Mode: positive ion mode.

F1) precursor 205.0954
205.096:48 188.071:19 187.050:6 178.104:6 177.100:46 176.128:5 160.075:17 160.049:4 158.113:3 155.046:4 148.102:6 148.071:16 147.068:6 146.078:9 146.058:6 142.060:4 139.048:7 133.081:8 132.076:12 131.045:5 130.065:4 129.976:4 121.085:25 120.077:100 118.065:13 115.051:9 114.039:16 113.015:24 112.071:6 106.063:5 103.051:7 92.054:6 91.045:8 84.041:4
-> The ion is C11H13N2O2+. This scan alone may not settle the call. Much of the strong signal is not assigned to this ion. It comes off at 81 s.

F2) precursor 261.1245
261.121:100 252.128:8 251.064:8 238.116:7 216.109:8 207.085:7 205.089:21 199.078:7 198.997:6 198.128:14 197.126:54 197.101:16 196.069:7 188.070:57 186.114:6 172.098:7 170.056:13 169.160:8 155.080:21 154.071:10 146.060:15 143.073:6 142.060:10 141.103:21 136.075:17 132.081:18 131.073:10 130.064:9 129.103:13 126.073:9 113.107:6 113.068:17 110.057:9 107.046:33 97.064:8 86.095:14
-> Best ion formula, uncertain: C14H17N2O3+. It comes off at 79 s.

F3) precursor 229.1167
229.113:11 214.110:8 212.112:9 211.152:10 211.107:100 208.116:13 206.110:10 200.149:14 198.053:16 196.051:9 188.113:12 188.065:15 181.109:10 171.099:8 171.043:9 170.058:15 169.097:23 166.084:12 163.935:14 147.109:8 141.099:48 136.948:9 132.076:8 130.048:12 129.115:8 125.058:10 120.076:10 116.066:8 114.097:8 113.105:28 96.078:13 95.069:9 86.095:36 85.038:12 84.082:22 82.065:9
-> The ion is C10H17N2O4+. This scan alone may not settle the call. It comes off at 73 s.

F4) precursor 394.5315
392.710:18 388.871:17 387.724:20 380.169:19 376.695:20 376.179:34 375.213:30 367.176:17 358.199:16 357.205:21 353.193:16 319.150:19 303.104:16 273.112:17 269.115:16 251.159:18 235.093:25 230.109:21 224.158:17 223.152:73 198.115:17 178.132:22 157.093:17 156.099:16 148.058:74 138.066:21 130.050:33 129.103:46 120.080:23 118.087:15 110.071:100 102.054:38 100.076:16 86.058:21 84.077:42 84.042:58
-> Fragments with one fitting formula: 129.103 C6H13N2O+, 102.054 C4H8NO2+, 100.076 C5H10NO+. It comes off at 74 s.

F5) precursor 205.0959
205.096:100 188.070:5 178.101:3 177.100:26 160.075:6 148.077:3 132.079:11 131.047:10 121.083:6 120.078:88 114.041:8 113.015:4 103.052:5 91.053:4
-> The ion is C11H13N2O2+. This scan alone may not settle the call. It comes off at 79 s.

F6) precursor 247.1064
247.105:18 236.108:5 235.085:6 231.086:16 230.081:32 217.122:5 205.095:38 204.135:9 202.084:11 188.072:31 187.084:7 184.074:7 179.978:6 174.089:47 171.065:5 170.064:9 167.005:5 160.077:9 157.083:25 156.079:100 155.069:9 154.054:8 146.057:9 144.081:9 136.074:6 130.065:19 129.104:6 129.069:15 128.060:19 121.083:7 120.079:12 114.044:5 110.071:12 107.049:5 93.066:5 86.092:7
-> The ion is C13H15N2O3+. This scan alone may not settle the call. It comes off at 76 s.

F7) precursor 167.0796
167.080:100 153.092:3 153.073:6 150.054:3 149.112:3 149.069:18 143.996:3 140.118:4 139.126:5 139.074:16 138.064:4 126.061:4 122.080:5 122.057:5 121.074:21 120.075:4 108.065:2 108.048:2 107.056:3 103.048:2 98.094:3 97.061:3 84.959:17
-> Losses from the precursor: H2O to 149.069, CH2O2 to 121.074. Fragments with one fitting formula: 108.065 C3H10NO3+. It comes off at 82 s.

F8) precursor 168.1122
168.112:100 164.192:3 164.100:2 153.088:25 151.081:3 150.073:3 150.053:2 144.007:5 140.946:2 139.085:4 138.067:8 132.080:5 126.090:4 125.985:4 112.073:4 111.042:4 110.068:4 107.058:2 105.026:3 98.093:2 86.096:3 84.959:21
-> Best ion formula, uncertain: C8H14N3O+. This scan alone may not settle the call. It comes off at 75 s.

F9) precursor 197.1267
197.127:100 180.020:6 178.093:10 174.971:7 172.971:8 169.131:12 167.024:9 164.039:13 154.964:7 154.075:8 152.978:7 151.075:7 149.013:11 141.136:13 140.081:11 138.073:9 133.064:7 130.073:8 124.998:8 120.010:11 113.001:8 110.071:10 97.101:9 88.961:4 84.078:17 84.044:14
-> The ion is C10H17N2O2+. This scan alone may not settle the call. It comes off at 77 s.

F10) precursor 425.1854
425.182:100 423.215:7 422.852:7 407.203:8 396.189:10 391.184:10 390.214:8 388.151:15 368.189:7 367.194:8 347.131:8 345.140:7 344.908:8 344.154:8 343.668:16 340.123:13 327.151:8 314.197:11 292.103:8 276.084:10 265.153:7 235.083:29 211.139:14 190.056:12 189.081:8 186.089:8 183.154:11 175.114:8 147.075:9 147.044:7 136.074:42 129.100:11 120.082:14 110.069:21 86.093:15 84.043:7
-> Fragments with one fitting formula: 147.075 C5H11N2O3+. It comes off at 79 s.

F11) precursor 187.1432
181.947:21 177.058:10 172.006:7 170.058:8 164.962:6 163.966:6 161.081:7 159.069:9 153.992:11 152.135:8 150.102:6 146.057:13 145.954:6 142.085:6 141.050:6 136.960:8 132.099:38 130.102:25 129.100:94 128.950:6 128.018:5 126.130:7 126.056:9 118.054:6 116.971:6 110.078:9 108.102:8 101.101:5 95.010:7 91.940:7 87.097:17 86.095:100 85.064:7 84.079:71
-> The ion is C9H19N2O2+. This scan alone may not settle the call. Much of the strong signal is not assigned to this ion. It comes off at 76 s.

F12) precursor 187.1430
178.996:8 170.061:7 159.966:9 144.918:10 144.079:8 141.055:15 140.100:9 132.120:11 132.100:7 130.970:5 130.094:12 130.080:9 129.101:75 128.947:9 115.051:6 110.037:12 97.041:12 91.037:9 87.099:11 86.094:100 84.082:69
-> The ion is C9H19N2O2+. This scan alone may not settle the call. Much of the strong signal is not assigned to this ion. It comes off at 74 s.

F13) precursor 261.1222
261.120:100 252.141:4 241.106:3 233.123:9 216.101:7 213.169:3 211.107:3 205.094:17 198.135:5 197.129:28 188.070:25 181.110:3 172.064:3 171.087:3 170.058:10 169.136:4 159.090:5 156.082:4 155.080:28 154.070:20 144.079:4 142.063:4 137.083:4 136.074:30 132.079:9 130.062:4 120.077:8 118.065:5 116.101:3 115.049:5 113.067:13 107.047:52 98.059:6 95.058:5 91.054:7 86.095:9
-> Losses from the precursor: CH3NO to 216.101, C3H9NO2 to 170.058, C5H7NO3 to 132.079. Fragments with one fitting formula: 118.065 C8H8N+, 115.049 C4H7N2O2+, 91.054 C7H7+. It comes off at 80 s.

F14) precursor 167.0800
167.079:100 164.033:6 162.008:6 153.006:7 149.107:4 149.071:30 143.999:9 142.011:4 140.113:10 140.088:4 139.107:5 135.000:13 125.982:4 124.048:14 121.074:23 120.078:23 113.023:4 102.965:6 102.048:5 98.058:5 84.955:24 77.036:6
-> Losses from the precursor: CH2O2 to 121.074. It comes off at 81 s.

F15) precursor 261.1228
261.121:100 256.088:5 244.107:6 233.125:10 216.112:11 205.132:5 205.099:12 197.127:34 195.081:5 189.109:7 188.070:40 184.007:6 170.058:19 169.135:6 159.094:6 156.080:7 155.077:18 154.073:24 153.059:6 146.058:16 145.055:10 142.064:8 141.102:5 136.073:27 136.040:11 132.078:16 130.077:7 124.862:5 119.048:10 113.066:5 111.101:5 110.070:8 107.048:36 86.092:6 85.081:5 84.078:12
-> Tentatively cyclo(tyrosyl-prolyl), O=C1NC(Cc2ccc(O)cc2)C(=O)N2CCCC12 or a related isomer (C14H16N2O3, [M+H]+). It comes off at 80 s.

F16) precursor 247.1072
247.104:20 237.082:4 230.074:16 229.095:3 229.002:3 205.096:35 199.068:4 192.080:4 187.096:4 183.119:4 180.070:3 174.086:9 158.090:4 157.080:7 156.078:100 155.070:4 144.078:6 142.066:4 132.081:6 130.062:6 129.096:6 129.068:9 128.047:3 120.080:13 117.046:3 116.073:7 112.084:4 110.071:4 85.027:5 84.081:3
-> Likely formula C13H14N2O3 ([M+H]+, ion C13H15N2O3+). It comes off at 79 s.
Peak formulas, by exact mass: 247.104 precursor; 205.096 C11H13N2O2+ (loss of C2H2O); 155.070 C8H11O3+ (loss of C5H4N2); 132.081 C9H10N+; 120.080 C8H10N+; 85.027 C4H5O2+

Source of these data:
Species named by the depositors: Homo sapiens
Mass spectrometer: maXis
Sample: setting: anaerobic; extract: SPE, 100% methanol elution; material: culture supernatant; strain: Propionibacterium acnes SK137; method: C18 reverse phase, positive ESI, maXis Impact HD; medium: reinforced clostridial medium
Data set: HMP cultures full set
